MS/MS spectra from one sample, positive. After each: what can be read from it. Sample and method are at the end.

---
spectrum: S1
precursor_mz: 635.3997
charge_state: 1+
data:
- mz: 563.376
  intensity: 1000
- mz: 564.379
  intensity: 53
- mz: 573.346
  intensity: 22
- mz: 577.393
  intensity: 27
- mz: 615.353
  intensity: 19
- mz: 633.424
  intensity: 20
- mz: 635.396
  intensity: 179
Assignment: Ion formula probably C30H60NaO12+. This ion alone may not settle the call. RT 447 s.

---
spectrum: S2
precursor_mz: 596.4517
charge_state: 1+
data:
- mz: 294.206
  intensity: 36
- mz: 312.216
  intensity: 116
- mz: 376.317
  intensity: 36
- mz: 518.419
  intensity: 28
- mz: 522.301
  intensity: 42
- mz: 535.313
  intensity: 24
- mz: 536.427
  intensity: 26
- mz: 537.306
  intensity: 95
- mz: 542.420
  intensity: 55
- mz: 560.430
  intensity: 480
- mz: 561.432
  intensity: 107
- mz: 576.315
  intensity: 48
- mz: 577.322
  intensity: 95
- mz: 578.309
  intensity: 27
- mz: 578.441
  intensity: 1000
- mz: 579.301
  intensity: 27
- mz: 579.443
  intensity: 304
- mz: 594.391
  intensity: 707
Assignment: Ion C34H62NO7+, likely [M+H]+ of C34H61NO7; structure open. RT 430 s.
Peak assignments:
- 312.216: C17H30NO4+
- 542.420: C34H56NO4+ (3 H2O lost)
- 560.430: C34H58NO5+ (2 H2O lost)
- 578.441: C34H60NO6+ (H2O lost)

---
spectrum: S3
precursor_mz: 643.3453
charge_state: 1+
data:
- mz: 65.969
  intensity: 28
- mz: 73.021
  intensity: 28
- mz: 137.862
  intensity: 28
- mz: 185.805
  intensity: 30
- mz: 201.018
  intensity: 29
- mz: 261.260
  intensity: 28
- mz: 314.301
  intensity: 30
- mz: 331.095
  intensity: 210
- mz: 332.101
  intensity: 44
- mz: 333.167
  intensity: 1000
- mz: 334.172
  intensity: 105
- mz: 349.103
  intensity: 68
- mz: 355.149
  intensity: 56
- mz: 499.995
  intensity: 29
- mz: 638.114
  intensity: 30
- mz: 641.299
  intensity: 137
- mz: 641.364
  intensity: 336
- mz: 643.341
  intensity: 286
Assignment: Ion formula probably C34H52NaO10+. RT 434 s.
Peak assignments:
- 331.095: C21H15O4+
- 333.167: C17H26NaO5+
- 643.341: C34H52NaO10+ (precursor)

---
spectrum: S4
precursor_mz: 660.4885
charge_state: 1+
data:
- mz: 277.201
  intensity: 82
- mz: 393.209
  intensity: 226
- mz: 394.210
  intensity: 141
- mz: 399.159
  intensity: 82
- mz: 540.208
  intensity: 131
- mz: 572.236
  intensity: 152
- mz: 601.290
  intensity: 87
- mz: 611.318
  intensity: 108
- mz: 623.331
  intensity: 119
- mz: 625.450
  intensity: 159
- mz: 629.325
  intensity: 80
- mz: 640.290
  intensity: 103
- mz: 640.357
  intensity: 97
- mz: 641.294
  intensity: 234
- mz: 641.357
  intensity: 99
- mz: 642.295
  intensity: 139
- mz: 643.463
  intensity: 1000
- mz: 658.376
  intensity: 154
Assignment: Formula candidates: C45H62N3O+, score 0.15. Mass differences fit NH3 to 643.463, H2O + NH3 to 625.450. RT 449 s.

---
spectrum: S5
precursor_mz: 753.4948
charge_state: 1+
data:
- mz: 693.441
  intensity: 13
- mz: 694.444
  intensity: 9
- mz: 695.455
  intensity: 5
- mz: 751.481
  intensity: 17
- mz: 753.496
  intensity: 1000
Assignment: Ion formula probably C44H70N2O6P+. This scan alone may not settle the call. RT 447 s.
Peak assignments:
- 693.441: C41H62N2O5P+ (C3H8O lost)
- 694.444: C41H63N2O5P+•
- 695.455: C41H64N2O5P+ (C3H6O lost)
- 753.496: C44H70N2O6P+ (precursor)

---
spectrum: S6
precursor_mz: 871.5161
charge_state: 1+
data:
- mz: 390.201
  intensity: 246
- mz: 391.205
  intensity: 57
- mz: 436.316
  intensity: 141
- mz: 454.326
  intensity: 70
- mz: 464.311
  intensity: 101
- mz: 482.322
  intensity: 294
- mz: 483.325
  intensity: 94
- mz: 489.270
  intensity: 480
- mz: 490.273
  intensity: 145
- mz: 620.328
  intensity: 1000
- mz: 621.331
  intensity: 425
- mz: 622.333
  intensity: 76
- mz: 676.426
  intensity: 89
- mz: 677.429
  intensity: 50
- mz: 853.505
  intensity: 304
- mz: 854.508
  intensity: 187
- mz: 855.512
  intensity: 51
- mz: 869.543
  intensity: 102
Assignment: [M+H]+ of C45H70N6O11; probably Thalabetaospiramide E, CCCCCCC=CCC(=O)NC(C(=O)NC(CO)C(O)CC(=O)NC(C(=O)NC1C=CC(=O)NC(C(C)C)C(=O)N(C)C(Cc2ccc(O)cc2)C(=O)OC1)C(C)C)C(C)C or a near isomer. Likely class: Peptidomimetics. RT 438 s.
Structure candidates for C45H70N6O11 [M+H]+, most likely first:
- Thalabetaospiramide E, CCCCCCC=CCC(=O)NC(C(=O)NC(CO)C(O)CC(=O)NC(C(=O)NC1C=CC(=O)NC(C(C)C)C(=O)N(C)C(Cc2ccc(O)cc2)C(=O)OC1)C(C)C)C(C)C: 0.71
- other: 0.29
Peak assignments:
- 390.201: C20H28N3O5+
- 436.316: C24H42N3O4+
- 454.326: C24H44N3O5+
- 464.311: C25H42N3O5+
- 482.322: C25H44N3O6+
- 620.328: C30H46N5O9+
- 676.426: C35H58N5O8+ (C10H13NO3 lost)
- 853.505: C45H69N6O10+ (H2O lost)

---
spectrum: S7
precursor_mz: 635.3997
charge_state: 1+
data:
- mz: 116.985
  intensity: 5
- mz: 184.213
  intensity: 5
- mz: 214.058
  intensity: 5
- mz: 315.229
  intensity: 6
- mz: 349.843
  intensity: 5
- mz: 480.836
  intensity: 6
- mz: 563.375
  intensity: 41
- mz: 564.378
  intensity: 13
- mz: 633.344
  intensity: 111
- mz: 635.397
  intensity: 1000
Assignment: Ion formula probably C30H60NaO12+. This ion alone may not settle the call. RT 446 s.

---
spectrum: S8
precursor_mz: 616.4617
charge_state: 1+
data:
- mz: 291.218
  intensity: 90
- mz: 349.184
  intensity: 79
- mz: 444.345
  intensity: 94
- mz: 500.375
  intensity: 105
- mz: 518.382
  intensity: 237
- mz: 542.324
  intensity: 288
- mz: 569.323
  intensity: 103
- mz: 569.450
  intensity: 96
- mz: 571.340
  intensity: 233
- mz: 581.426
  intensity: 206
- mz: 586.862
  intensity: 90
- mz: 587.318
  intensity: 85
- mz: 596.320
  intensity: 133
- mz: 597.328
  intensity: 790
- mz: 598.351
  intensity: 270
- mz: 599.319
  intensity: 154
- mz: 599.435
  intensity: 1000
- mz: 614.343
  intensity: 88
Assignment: Ion formula probably C30H66NO11+. This scan alone may not settle the call. Much of the strong signal is not assigned to this ion. RT 442 s.

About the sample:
Acquired on: LTQ Orbitrap Elite
Run type: blank
Method: HCD 25 fragmentation
Dataset: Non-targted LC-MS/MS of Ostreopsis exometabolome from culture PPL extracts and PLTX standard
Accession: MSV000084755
